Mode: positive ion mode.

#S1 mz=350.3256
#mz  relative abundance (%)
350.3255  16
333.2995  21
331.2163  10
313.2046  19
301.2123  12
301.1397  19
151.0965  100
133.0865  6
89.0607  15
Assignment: Mass differences fit NH3 to 333.2995. Small ions: 133.0865 C6H13O3+. Retention time: 2.2 min.

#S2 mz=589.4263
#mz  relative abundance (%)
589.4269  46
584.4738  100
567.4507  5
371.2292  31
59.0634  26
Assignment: Tentative composition C30H62NaO9+. Another ion of the same compound would help confirm this. Retention time: 2.3 min.

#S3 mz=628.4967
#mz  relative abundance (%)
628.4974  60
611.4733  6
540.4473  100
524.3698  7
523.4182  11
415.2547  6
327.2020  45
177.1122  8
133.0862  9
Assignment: Tentative composition C32H70NO10+. This scan alone may not settle the call. Retention time: 2.4 min.

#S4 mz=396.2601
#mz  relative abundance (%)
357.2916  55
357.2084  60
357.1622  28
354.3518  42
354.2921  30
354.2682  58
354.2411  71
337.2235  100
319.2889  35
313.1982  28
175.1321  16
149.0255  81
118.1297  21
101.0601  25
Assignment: Small ions: 101.0601 C5H9O2+. Retention time: 2.4 min.

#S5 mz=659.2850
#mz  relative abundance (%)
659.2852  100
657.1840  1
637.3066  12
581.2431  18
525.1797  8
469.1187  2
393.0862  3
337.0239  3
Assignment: Tentative composition C33H50NaO8P2+. (p = 0.66). Retention time: 2.5 min.
Structure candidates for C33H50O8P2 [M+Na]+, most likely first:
CC(C)(C)c1ccc(OP2(=O)OCC3(CO2)COP(=O)(Oc2ccc(C(C)(C)C)cc2C(C)(C)C)OC3)c(C(C)(C)C)c1 0.48
none of these 0.52
Fragment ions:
469.1187 C21H27O8P2+ (C12H23Na lost)
659.2852 precursor

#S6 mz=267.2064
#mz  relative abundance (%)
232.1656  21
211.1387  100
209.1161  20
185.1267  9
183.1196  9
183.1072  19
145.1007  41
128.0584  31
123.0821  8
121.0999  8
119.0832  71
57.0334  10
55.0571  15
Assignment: Small ions: 145.1007 C11H13+, 57.0334 C3H5O+. Retention time: 2.5 min.

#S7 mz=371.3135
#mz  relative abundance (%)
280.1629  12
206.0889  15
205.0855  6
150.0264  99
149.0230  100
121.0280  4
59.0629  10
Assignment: Tentative composition C22H43O4+. This scan alone may not settle the call. Some main peaks are unassigned, so the spectrum may be mixed. Retention time: 2.8 min.

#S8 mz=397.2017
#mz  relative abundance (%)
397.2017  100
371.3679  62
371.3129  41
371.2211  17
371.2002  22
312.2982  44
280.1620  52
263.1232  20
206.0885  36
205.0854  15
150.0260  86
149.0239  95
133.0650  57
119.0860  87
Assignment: Tentative composition C24H29O5+. Some main peaks are unassigned, so the spectrum may be mixed. Retention time: 2.8 min.

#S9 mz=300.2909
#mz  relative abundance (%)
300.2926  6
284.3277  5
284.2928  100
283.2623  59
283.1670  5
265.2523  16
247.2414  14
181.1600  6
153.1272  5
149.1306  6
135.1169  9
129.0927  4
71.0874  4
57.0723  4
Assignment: Tentative composition C18H38NO2+. Retention time: 3.0 min.

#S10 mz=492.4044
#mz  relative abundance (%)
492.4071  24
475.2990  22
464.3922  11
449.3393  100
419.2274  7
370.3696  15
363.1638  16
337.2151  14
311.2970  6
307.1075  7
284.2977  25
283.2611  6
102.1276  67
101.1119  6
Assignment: Tentative composition C30H54NO4+. This spectrum alone may not be enough to confirm it. Some main peaks are unassigned, so the spectrum may be mixed. Retention time: 3.0 min.

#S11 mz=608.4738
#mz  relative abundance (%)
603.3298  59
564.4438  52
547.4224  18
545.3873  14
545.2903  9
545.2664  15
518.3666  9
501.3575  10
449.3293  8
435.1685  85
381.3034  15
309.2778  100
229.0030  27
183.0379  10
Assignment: The ion is C32H66NO9+. This scan alone may not settle the call. Retention time: 3.0 min.

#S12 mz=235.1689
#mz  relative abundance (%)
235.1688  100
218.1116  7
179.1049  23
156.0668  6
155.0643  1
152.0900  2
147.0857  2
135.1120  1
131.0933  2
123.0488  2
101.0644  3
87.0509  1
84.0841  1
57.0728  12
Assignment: The ion is C15H23O2+. This scan alone may not settle the call. Retention time: 3.0 min.

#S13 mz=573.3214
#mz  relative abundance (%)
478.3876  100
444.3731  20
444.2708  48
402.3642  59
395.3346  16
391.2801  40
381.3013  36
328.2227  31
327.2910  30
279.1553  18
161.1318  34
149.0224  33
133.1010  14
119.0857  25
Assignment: Small ions: 161.1318 C12H17+, 133.1010 C10H13+, 119.0857 C9H11+. Retention time: 3.1 min.

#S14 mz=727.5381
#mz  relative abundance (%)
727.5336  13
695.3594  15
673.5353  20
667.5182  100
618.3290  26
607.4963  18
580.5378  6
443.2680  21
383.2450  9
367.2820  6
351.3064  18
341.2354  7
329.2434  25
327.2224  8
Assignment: Candidate ion formulas, none certain: C40H76N2O7P+ 0.15. Mass differences fit C2H4O2 to 667.5182. Retention time: 3.2 min.

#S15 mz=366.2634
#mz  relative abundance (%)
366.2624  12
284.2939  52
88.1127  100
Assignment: Tentative composition C21H36NO4+. Possibly formed in the source. (p = 0.72). Retention time: 3.4 min.
Fragment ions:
88.1127 C5H14N+
366.2624 precursor

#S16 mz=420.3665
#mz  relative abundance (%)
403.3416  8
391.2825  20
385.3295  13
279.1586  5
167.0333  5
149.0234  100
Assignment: The ion is C23H50NO5+. This scan alone may not settle the call. Retention time: 3.4 min.

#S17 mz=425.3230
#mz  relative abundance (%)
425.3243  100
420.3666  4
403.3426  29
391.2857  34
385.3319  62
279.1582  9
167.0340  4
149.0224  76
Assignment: The ion is C23H46NaO5+. Another ion of the same compound would help confirm this. Retention time: 3.4 min.

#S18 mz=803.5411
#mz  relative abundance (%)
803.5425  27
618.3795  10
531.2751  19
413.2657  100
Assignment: Tentative composition C48H76NaO8+. This scan alone may not settle the call. (p = 0.74). Retention time: 3.5 min.

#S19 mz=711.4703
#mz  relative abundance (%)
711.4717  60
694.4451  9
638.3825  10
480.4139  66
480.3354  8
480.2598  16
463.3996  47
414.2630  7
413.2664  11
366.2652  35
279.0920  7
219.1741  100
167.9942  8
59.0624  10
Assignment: Candidate ion formulas, none certain: C40H63N4O7+ 0.16. Retention time: 3.5 min.

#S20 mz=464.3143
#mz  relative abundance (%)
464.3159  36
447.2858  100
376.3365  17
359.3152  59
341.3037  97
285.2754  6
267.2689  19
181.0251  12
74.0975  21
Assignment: Tentative composition C23H47NO6P+. (p = 0.64). Retention time: 3.7 min.
Fragment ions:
181.0251 C5H10O5P+
267.2689 C18H35O+ (C5H12NO5P lost)
341.3037 C21H41O3+ (C2H6NO3P lost)
447.2858 C23H44O6P+ (NH3 lost)
464.3159 precursor

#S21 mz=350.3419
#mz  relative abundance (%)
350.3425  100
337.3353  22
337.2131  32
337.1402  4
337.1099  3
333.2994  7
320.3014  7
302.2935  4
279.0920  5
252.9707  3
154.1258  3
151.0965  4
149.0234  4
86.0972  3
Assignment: Tentative composition C23H44NO+. This spectrum alone may not be enough to confirm it. Retention time: 3.7 min.

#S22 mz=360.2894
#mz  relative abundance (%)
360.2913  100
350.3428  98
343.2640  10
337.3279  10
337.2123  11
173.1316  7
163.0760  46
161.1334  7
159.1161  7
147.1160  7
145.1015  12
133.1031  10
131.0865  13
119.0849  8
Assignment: The ion is C23H38NO2+. Retention time: 3.7 min.

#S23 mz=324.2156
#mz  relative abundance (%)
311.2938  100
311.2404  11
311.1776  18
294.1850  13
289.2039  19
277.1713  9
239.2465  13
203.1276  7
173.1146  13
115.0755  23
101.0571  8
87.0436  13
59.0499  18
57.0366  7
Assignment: Small ions: 115.0755 C6H11O2+, 87.0436 C4H7O2+, 59.0499 C3H7O+. Retention time: 3.8 min.

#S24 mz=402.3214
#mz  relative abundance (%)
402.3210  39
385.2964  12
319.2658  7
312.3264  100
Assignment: Tentative composition C22H44NO5+. (p = 0.52). Retention time: 3.9 min.
Fragment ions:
312.3264 C20H42NO+ (C2H2O4 lost)
385.2964 C22H41O5+ (NH3 lost)
402.3210 precursor

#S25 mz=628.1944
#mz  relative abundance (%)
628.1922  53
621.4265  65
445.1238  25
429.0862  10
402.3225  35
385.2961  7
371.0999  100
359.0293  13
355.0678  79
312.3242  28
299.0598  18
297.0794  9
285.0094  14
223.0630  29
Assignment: Likely siloxane background ion. This scan alone may not settle the call. (p = 0.93). Retention time: 3.9 min.

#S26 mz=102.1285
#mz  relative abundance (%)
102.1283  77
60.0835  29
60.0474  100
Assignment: Tentative composition C6H16N+. Some main peaks are unassigned, so the spectrum may be mixed. Retention time: 4.0 min.

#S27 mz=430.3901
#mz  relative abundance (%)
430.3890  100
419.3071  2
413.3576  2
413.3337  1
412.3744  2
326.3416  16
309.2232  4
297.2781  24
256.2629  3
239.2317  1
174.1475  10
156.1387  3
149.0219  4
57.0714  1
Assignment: Tentative composition C25H52NO4+. (p = 0.78). Retention time: 4.0 min.
Fragment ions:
156.1387 C9H18NO+
174.1475 C9H20NO2+
256.2629 C16H34NO+ (C9H18O3 lost)
297.2781 C19H37O2+ (C6H15NO2 lost)
326.3416 C21H44NO+ (C4H8O3 lost)
430.3890 precursor

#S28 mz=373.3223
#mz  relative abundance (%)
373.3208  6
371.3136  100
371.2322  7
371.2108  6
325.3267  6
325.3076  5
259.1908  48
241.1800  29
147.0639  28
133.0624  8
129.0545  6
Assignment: Likely formula C22H42O4 ([M+H]+, ion C22H43O4+). Class: Fatty Acyls. The selected precursor is its M+2 isotope peak. (p = 0.81). Retention time: 4.1 min.

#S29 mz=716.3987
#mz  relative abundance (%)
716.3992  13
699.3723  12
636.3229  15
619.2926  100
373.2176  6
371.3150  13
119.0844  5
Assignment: Candidate ion formulas, none certain: C37H59NNaO11+ 0.20. Mass differences fit NH3 to 699.3723. Retention time: 4.1 min.

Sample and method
Run type: pooled QC
Method: QTOF positive mode
Project: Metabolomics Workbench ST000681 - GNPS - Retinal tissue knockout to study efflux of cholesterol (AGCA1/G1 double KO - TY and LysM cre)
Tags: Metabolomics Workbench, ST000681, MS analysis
